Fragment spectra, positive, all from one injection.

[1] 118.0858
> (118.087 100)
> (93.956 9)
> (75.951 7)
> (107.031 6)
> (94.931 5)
Ion formula probably C5H12NO2+. Observed at 9.1 min.

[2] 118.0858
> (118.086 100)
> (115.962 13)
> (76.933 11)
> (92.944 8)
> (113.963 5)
Ion formula probably C5H12NO2+. Observed at 9.1 min.

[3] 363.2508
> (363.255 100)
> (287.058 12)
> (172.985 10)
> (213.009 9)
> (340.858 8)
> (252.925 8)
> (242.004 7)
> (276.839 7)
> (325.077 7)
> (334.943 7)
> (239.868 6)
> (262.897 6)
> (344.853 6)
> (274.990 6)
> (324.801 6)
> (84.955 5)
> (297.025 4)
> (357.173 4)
Ion formula probably C22H35O4+. A better scan would help confirm this. Observed at 9.4 min.

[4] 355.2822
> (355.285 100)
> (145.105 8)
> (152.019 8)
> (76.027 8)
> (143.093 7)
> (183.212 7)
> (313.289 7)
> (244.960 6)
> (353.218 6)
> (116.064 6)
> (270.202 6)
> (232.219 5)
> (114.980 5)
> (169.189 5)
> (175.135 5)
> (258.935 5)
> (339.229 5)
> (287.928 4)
Ion formula probably C21H39O4+. A better scan would help confirm this. Observed at 9.5 min.

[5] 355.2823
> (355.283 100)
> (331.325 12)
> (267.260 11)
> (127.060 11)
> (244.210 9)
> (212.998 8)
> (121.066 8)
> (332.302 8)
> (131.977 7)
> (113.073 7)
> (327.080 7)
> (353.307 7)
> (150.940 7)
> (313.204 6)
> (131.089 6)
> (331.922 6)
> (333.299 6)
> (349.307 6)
Ion formula probably C21H39O4+. A better scan would help confirm this. Observed at 9.5 min.

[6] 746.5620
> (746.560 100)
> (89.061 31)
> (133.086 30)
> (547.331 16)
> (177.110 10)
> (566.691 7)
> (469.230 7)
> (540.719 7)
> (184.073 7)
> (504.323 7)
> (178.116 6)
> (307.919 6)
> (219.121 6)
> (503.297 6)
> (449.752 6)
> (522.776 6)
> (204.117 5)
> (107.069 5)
Ion formula probably C37H80NO13+. Observed at 9.5 min.

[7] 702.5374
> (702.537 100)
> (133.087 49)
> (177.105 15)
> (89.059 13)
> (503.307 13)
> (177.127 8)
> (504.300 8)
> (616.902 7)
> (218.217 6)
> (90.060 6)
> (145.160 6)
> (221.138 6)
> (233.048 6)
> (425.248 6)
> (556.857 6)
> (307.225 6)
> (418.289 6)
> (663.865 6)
Ion formula probably C35H76NO12+. Observed at 9.5 min.
Peak assignments: 702.537 C35H76NO12+ precursor; 504.300 C21H46NO12+ loss of C14H30; 503.307 C22H47O12+ loss of C13H29N; 221.138 C10H21O5+; 177.127 C12H17O+; 145.160 C9H21O+; 133.087 C6H13O3+; 89.059 C4H9O2+

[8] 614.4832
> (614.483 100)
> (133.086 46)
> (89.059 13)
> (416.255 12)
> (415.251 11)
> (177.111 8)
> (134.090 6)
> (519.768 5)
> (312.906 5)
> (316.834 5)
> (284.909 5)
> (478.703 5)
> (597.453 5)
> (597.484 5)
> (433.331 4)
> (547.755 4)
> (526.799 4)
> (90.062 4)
Ion formula probably C31H68NO10+. Observed at 9.5 min.
Chance of each structure for C31H64O10 [M+NH4]+: CCCCCCCCCCCCCOCCOCCOCCOCCOCCOCCOCCOCCOCCO 0.19; none of these 0.81
Peak assignments: 614.483 C31H68NO10+ precursor; 177.111 C8H17O4+; 133.086 C6H13O3+; 89.059 C4H9O2+

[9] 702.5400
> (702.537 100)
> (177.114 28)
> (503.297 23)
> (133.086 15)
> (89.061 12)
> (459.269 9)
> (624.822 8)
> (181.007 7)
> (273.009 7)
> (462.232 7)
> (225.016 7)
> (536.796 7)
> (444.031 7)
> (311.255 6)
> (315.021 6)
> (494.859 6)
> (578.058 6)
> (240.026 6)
Ion formula probably C35H76NO12+. This spectrum alone may not be enough to confirm it. Observed at 9.5 min.

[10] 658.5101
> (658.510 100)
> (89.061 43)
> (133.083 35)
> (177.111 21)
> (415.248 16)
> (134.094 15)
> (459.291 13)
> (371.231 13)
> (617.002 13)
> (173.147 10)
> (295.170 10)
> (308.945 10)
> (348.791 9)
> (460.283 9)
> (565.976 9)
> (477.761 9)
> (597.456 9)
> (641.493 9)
Ion formula probably C33H72NO11+. This spectrum alone may not be enough to confirm it. Observed at 9.6 min.

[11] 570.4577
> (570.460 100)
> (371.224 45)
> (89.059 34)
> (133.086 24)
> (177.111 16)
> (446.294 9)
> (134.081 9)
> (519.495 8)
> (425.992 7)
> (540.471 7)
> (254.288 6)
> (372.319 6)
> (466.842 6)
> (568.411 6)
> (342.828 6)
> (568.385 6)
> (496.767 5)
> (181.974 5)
Ion formula probably C29H64NO9+. Observed at 9.6 min.

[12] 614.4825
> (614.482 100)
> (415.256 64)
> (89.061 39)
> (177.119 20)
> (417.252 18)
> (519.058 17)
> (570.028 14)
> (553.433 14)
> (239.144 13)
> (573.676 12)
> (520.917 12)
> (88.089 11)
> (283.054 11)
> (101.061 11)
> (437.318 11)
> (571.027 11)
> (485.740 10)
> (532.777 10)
Small ions: 89.061 C4H9O2+. Often a marker: 89.061 (polyethylene glycol unit); isomers are possible. Observed at 9.6 min.

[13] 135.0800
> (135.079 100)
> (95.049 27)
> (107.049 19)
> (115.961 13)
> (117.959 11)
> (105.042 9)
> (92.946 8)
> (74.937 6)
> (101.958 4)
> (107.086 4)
Precursor loses CO to 107.086, C2H4 to 107.049. Small ions: 107.086 C8H11+. Observed at 9.6 min.

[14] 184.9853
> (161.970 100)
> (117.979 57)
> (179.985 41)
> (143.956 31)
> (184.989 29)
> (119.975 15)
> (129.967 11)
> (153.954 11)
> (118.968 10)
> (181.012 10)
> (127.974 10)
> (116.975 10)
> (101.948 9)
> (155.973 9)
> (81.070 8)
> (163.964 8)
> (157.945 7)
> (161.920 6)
Likely inorganic or metal-containing ion. Observed at 9.6 min.

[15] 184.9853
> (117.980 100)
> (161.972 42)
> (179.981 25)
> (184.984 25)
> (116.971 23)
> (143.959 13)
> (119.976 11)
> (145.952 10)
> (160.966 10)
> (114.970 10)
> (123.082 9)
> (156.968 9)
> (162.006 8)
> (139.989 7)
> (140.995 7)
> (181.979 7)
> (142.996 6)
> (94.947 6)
Likely inorganic or metal-containing ion. Observed at 9.6 min.

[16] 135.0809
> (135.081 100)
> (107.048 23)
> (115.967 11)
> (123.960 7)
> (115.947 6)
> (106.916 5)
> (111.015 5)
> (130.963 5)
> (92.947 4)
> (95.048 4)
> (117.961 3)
Ion C9H11O+, likely [M+H]+ of C9H10O; structure open. Observed at 9.7 min.

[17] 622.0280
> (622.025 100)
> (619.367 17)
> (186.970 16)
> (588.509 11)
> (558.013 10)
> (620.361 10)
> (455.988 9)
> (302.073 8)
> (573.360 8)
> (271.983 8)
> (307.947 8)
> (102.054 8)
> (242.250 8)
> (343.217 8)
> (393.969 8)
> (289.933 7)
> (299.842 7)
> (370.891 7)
Precursor loses CH2O2 + H2O to 558.013. Small ions: 102.054 C4H8NO2+. Observed at 9.7 min.

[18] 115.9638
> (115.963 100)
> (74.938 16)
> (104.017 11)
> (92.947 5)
Likely inorganic or metal-containing ion. A better scan would help confirm this. Observed at 9.8 min.

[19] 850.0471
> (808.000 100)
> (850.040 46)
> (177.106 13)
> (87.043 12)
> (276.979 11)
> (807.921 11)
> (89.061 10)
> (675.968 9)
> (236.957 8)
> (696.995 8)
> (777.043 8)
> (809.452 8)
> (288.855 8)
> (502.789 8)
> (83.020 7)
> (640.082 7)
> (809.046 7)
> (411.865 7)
Precursor loses C3H6 to 808.000. Small ions: 89.061 C4H9O2+, 87.043 C4H7O2+. Observed at 9.9 min.

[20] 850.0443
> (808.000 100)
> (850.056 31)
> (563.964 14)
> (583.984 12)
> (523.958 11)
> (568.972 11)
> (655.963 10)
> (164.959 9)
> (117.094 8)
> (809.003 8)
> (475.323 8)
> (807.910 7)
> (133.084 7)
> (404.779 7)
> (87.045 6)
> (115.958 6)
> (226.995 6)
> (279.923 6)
Precursor loses C3H6 to 808.000. Small ions: 87.045 C4H7O2+. Observed at 9.9 min.

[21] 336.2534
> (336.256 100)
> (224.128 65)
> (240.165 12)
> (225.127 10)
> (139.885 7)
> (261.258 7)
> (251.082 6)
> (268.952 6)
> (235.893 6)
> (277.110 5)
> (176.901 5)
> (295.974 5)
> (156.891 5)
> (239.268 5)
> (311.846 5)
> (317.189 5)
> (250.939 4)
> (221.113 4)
Ion formula probably C20H34NO3+. Observed at 10.0 min.
Peak assignments: 336.256 C20H34NO3+ precursor; 261.258 C19H33+ loss of CHNO3; 224.128 C12H18NO3+ loss of C8H16

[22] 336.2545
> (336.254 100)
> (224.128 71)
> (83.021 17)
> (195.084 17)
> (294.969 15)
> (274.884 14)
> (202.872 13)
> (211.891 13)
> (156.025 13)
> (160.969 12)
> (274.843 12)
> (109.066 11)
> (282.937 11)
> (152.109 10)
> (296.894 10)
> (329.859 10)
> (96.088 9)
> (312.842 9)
Ion formula probably C20H34NO3+. Observed at 10.1 min.

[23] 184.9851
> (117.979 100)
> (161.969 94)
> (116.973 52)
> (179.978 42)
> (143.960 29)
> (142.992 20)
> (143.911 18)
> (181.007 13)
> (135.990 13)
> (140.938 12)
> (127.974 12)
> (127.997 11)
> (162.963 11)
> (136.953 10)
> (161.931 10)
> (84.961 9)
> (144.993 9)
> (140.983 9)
Likely inorganic or metal-containing ion. Observed at 10.2 min.

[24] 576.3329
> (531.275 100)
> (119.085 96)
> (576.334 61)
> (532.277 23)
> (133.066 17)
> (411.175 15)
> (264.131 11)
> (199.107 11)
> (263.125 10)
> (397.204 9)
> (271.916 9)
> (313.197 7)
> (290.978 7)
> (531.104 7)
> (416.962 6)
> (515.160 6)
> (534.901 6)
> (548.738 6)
Precursor loses C2H7N to 531.275. Observed at 10.3 min.

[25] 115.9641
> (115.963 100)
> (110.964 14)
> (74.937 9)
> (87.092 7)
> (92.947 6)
Likely inorganic or metal-containing ion. A better scan would help confirm this. Observed at 10.4 min.

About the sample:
Source: Mus musculus
Instrument: Bruker impact HD (Q-TOF)
Preparation in this study: Untargeted LC-MS/MS on a Bruker impact HD Q-TOF of extracts from maternal and fetal tissues, serum, urine, feces and cecal content.
Run details: time: embryonic day 17.5; material: urine
Dataset: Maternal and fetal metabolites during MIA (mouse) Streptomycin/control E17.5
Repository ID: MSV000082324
